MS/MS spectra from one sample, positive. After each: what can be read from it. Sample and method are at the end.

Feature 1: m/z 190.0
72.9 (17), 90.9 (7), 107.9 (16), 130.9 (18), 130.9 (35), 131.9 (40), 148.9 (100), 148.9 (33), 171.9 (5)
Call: Likely inorganic or metal-containing ion. A better scan would help confirm this. RT = 528 s

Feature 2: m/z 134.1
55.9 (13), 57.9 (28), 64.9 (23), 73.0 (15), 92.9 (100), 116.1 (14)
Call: Likely inorganic or metal-containing ion. A better scan would help confirm this. RT = 528 s

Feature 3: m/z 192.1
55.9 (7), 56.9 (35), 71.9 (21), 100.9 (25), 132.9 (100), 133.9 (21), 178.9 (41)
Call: Likely inorganic or metal-containing ion. A better scan would help confirm this. RT = 528 s

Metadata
Instrument: ABI Sciex 5600 TripleTOF
Preparation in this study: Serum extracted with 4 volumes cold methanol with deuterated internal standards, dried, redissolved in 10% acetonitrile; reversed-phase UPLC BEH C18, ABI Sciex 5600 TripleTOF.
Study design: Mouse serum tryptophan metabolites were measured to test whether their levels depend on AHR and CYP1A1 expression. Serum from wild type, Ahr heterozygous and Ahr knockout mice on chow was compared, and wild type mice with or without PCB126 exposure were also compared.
Run type: standard
Run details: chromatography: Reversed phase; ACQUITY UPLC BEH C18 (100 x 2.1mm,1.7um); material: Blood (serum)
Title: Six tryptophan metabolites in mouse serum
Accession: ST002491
